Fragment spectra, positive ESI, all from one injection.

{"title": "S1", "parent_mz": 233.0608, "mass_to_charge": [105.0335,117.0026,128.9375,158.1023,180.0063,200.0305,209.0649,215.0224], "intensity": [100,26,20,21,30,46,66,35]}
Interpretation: Tentative composition C11H14NaO2S+. This ion alone may not settle the call. It comes off at 80 s.

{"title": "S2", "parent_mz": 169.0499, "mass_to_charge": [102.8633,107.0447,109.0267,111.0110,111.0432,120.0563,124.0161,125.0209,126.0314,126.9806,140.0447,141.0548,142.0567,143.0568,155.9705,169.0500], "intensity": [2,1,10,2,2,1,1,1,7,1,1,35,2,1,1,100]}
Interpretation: Losses from the precursor: CO to 141.0548. Tentatively 2,6-Dimethoxyquinone, COC1=CC(=O)C=C(OC)C1=O (C8H8O4, [M+H]+). This scan alone may not settle the call. It comes off at 103 s.
Ranked candidates for C8H8O4 [M+H]+: 2,6-Dimethoxyquinone, COC1=CC(=O)C=C(OC)C1=O (68%); 2,5-Dimethoxy-1,4-benzoquinone, COC1=CC(=O)C(OC)=CC1=O (7%); 3,5-dimethoxycyclohexa-3,5-diene-1,2-dione, COC1=CC(=O)C(=O)C(OC)=C1 (3%); 4,5-dimethoxycyclohexa-3,5-diene-1,2-dione, COC1=CC(=O)C(=O)C=C1OC (3%); something else (19%)

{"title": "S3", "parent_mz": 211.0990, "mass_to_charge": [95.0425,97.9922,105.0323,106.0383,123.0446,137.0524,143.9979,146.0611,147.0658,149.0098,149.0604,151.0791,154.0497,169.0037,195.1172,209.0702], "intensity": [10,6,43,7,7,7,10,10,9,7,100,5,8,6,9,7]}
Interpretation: No confident match or formula. It comes off at 39 s.

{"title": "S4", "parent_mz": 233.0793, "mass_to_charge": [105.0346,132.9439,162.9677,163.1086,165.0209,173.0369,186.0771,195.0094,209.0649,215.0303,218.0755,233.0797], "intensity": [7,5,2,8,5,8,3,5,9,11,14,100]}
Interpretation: Tentative composition C13H13O4+. This scan alone may not settle the call. It comes off at 62 s.

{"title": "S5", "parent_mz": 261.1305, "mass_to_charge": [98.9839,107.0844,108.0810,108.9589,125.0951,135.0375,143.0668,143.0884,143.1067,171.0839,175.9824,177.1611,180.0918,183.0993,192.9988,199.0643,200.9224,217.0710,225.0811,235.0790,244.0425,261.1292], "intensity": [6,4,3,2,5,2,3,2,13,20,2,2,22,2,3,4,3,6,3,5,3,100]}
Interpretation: Tentative composition C10H22NaO6+. This ion alone may not settle the call. It comes off at 60 s.

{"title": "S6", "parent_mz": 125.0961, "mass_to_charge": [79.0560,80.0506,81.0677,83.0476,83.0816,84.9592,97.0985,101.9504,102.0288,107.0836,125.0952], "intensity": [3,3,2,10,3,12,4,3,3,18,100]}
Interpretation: Composition C8H13O+; not identified further. This scan alone may not settle the call. It comes off at 58 s.

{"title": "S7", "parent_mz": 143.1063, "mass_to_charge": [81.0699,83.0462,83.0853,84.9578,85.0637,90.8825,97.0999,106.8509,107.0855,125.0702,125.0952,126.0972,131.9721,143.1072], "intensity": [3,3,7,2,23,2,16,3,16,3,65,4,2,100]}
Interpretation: Losses from the precursor: H2O to 125.0952, 2 H2O to 107.0855, CH2O2 to 97.0999, C2H4O2 to 83.0853. Ion C8H15O2+, likely [M+H]+ of C8H14O2; structure open. This scan alone may not settle the call. It comes off at 57 s.

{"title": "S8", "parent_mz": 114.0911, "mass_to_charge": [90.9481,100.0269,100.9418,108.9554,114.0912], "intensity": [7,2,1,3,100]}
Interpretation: Composition C6H12NO+; not identified further. This scan alone may not settle the call. It comes off at 62 s.

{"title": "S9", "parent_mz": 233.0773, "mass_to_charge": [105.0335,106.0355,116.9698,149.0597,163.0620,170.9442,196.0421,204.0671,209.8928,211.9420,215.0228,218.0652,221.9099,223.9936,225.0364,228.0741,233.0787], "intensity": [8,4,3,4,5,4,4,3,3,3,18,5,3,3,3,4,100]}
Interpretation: Composition C11H14NaO4+; not identified further. This ion alone may not settle the call. It comes off at 98 s.

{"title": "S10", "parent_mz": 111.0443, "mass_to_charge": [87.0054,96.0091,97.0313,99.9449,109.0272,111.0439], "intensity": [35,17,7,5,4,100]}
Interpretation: Tentative composition C6H7O2+. This scan alone may not settle the call. It comes off at 39 s.

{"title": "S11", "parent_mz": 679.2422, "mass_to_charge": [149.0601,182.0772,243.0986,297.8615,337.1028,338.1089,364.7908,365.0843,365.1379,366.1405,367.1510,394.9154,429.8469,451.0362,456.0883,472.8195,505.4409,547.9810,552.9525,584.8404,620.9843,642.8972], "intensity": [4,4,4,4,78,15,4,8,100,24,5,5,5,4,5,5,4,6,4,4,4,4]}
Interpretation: Tentative composition C35H35N8O5S+. This scan alone may not settle the call. It comes off at 72 s.
Ranked candidates for C35H34N8O5S [M+H]+: [C-]#[N+]C(=Cc1cc2c(s1)-c1ccc(N(C)CCOC(=O)NCc3ccc(COc4nc(N)nc5nc[nH]c45)cc3)cc1C2(C)C)C(=O)OC (10%); COC(=O)C(C#N)=Cc1cc2c(s1)-c1ccc(N(C)CCOC(=O)NCc3ccc(COc4nc(N)nc5nc[nH]c45)cc3)cc1C2(C)C (4%); something else (86%)

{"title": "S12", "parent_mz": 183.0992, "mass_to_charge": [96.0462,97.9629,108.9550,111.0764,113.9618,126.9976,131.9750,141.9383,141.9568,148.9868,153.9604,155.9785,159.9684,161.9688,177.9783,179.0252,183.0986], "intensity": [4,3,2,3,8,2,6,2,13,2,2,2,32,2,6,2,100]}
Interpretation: Reads as inorganic or metal-containing ion. It comes off at 54 s.

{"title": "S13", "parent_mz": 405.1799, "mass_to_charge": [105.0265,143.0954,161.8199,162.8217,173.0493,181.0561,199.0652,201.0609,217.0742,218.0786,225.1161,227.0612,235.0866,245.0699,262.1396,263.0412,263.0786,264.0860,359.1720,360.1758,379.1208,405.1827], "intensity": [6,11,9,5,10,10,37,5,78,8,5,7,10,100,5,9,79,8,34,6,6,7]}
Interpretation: Tentative composition C24H25N2O4+. This scan alone may not settle the call. It comes off at 57 s.

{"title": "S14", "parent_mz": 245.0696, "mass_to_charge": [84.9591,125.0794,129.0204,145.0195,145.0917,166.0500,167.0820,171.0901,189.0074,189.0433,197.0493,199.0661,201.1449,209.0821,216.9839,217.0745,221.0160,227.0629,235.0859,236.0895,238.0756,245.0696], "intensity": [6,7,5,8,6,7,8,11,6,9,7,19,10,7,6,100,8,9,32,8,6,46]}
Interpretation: Reads as metal adduct ion. This scan alone may not settle the call. It comes off at 56 s.

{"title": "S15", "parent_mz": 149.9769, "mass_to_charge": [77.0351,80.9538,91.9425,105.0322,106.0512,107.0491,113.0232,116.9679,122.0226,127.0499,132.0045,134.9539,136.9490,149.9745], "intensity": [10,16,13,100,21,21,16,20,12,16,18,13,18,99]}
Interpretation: Not annotated. It comes off at 88 s.

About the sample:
Species: Homo sapiens
Acquired on: maXis
Material: feces
Data set: Danone fermentation study
